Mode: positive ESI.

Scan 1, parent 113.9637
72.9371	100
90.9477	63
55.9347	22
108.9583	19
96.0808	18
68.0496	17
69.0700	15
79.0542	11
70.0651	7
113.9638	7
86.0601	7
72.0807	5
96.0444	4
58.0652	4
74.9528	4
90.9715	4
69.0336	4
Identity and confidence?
Likely iron adduct ion: FeC2H4NO+. Retention time: 1.4 min.

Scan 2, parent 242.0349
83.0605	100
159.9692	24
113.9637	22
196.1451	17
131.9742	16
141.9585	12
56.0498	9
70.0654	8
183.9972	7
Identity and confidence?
Reads as inorganic or metal-containing ion. A better scan would help confirm this. Retention time: 1.4 min.

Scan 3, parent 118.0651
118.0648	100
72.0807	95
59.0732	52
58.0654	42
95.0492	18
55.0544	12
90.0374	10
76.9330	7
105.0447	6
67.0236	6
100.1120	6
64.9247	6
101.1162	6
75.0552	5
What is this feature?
Composition C8H8N+; not identified further. Retention time: 1.5 min.

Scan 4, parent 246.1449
212.0917	100
141.1022	96	C7H13N2O+
166.0863	88	C9H12NO2+ (loss of CH8N2O2)
87.0552	78	C3H7N2O+
86.0964	76	C5H12N+
229.1182	70	C10H17N2O4+ (loss of NH3)
110.0237	63	C5H4NO2+
69.0699	60	C5H9+
187.1076	57	C8H15N2O3+ (loss of C2H5NO)
113.1072	50	C6H13N2+
200.1394	38	C9H18N3O2+ (loss of CH2O2)
98.0236	28	C4H4NO2+
132.1019	24	C6H14NO2+
85.0395	23	C3H5N2O+
246.1455	19	precursor
124.0393	16	C6H6NO2+
183.1130	14	C9H15N2O2+ (loss of CH5NO2)
70.0288	14	C3H4NO+
155.1179	9	C8H15N2O+ (loss of C2H5NO3)
96.0808	8	C6H10N+
211.1074	7	C10H15N2O3+ (loss of H2O + NH3)
228.1337	7	C10H18N3O3+ (loss of H2O)
143.1178	6	C7H15N2O+
73.0647	5	C4H9O+
84.0807	5	C5H10N+
88.0393	5	C3H6NO2+
169.0961	4
70.0651	3
Which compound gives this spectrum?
C10H20N3O4+; most likely C10H19N3O4 as [M+H]+. No structure assigned. Class: Carboxylic acids and derivatives. Retention time: 1.7 min.
Chance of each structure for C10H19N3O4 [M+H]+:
  Asparaginyl-Isoleucine, CCC(C)C(NC(=O)C(N)CC(N)=O)C(=O)O, p=0.18
  Asn-Leu, CC(C)CC(NC(=O)C(N)CC(N)=O)C(=O)O, p=0.04
  something else, p=0.78

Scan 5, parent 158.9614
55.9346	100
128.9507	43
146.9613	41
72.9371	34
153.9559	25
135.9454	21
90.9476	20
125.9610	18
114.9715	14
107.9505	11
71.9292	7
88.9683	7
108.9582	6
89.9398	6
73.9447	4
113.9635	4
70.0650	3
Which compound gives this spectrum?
Reads as inorganic or metal-containing ion. Retention time: 1.8 min.

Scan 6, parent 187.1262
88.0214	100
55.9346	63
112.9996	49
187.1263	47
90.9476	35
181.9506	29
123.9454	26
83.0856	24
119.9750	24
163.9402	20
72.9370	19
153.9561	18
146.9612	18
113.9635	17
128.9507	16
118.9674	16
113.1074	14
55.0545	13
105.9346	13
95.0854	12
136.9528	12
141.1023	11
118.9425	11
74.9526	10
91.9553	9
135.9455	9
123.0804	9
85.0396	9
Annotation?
Best ion formula, uncertain: C9H19N2S+. This spectrum alone may not be enough to confirm it. Some main peaks are unassigned, so the spectrum may be mixed. Retention time: 1.8 min.

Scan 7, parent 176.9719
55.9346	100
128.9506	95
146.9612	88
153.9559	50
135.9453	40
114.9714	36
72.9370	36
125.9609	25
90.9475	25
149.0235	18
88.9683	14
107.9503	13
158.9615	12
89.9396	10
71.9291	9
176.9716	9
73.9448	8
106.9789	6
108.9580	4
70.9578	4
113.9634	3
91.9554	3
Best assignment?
Reads as inorganic or metal-containing ion. Retention time: 1.9 min.

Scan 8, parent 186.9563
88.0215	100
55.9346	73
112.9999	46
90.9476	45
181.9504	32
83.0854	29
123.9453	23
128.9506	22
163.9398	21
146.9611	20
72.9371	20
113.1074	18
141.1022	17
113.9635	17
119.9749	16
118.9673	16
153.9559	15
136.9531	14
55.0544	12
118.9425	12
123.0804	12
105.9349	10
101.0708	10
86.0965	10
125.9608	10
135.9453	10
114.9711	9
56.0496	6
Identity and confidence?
Reads as inorganic or metal-containing ion. Retention time: 1.9 min.

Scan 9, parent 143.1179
86.0964	100	C5H12N+ (loss of C2H3NO)
69.0699	19	C5H9+ (loss of C2H6N2O)
75.0552	16	C2H7N2O+ (loss of C5H8)
98.0600	10	C5H8NO+ (loss of C2H7N)
143.1177	9	precursor
125.0233	9
118.9674	8
120.0238	6
55.0544	5	C4H7+ (loss of C3H8N2O)
97.0284	5
97.0646	4
116.9714	4
Identity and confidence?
C7H15N2O+; most likely C7H14N2O as [M+H]+. No structure assigned. Class: Carboxylic acids and derivatives. Retention time: 1.9 min.

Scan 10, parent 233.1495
74.0600	100	C3H8NO+
86.0964	31	C5H12N+
132.1019	22	C6H14NO2+
233.1495	17	precursor
187.1441	17	C9H19N2O2+ (loss of CH2O2)
56.0497	16	C3H6N+
215.1391	4	C10H19N2O3+ (loss of H2O)
58.0653	4	C3H8N+
84.0444	4
101.0708	4
Best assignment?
C10H21N2O4+; most likely C10H20N2O4 as [M+H]+. No structure assigned. Class: Carboxylic acids and derivatives. Retention time: 1.9 min.
Chance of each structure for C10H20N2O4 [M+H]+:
  Threonylleucine, CC(C)CC(NC(=O)C(N)C(C)O)C(=O)O, p=0.30
  Thr-Ile, CCC(C)C(NC(=O)C(N)C(C)O)C(=O)O, p=0.10
  something else, p=0.60

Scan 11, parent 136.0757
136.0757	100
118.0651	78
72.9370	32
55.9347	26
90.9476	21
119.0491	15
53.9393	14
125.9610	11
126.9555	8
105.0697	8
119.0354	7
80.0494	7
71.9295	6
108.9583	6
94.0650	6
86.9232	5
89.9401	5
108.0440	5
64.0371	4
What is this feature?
Composition C8H10NO+; not identified further. Retention time: 2.0 min.

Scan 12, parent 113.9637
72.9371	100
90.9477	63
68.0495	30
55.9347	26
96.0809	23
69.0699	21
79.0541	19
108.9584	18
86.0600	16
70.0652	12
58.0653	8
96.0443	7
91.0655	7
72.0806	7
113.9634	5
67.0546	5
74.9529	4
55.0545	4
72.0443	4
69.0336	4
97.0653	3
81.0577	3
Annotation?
Likely iron adduct ion: FeC2H4NO+. Retention time: 2.1 min.

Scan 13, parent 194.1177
194.1174	100	precursor
135.0440	93	C8H7O2+ (loss of C3H9N)
58.0653	26	C3H8N+
107.0494	16	C7H7O+ (loss of C4H9NO)
149.0597	15	C9H9O2+ (loss of C2H7N)
120.0805	8	C8H10N+ (loss of C3H6O2)
170.9729	8
148.1120	8	C10H14N+ (loss of CH2O2)
82.9332	5
142.9783	5
81.0445	4
141.9707	4
121.0645	4	C8H9O+ (loss of C3H7NO)
118.9542	4
188.9254	4
97.0822	4
164.8725	4
112.0385	3
159.0273	3
56.9839	3
Best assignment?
Tentatively (4-carboxyphenyl)methyl-trimethylazanium, C[N+](C)(C)Cc1ccc(C(=O)O)cc1 (C11H16NO2, [M]+). Retention time: 2.1 min.
Chance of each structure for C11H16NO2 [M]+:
  (4-carboxyphenyl)methyl-trimethylazanium, C[N+](C)(C)Cc1ccc(C(=O)O)cc1, p=0.53
  (3-carboxyphenyl)methyl-trimethylazanium, C[N+](C)(C)Cc1cccc(C(=O)O)c1, p=0.06
  something else, p=0.41

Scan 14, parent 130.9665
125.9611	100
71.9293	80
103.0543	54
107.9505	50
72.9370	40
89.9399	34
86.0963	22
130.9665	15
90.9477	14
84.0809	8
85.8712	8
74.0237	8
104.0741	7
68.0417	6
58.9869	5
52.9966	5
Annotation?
Likely iron adduct ion: FeC2H5NO2+. Retention time: 2.1 min.

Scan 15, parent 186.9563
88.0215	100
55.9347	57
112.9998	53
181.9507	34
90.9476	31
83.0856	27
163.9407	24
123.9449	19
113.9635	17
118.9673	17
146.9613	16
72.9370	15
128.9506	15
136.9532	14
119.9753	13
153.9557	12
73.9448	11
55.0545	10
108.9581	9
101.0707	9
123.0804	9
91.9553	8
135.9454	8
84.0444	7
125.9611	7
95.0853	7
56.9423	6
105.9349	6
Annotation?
Reads as inorganic or metal-containing ion. Retention time: 2.3 min.

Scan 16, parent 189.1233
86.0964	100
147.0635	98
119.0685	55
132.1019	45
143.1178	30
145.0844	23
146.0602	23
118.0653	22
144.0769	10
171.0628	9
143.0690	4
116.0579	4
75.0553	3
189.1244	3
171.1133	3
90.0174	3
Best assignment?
[M+H]+ of C8H16N2O3; a weak lead is Gly-Ile, CCC(C)C(NC(=O)CN)C(=O)O or something close to it. Retention time: 2.4 min.

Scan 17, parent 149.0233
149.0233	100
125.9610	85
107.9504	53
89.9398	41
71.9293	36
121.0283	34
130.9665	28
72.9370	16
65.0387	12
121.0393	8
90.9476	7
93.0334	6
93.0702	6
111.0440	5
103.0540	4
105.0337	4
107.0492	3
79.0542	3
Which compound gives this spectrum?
Reads as inorganic or metal-containing ion. Retention time: 2.4 min.

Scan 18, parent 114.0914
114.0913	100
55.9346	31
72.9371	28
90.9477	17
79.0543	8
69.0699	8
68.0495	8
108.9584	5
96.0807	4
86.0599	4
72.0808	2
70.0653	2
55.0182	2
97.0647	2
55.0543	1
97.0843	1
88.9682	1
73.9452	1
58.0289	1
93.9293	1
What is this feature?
C6H12NO+; most likely C6H11NO as [M+H]+. No structure assigned. Retention time: 2.4 min.

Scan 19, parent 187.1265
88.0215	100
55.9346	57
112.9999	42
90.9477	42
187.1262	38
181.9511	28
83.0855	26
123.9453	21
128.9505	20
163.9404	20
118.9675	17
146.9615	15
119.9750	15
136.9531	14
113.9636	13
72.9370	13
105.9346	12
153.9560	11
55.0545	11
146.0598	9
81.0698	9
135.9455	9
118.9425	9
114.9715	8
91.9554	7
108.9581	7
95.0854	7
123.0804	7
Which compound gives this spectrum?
Best ion formula, uncertain: C9H19N2S+. This spectrum alone may not be enough to confirm it. Some main peaks are unassigned, so the spectrum may be mixed. Retention time: 2.4 min.

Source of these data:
Source: Mus musculus
Mass spectrometer: Q Exactive
Study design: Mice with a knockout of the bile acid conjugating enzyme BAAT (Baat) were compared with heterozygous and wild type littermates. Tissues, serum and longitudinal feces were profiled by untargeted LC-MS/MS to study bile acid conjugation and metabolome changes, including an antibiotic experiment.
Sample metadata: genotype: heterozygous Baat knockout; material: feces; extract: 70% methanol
Data set: BAAT knockout mouse metabolome
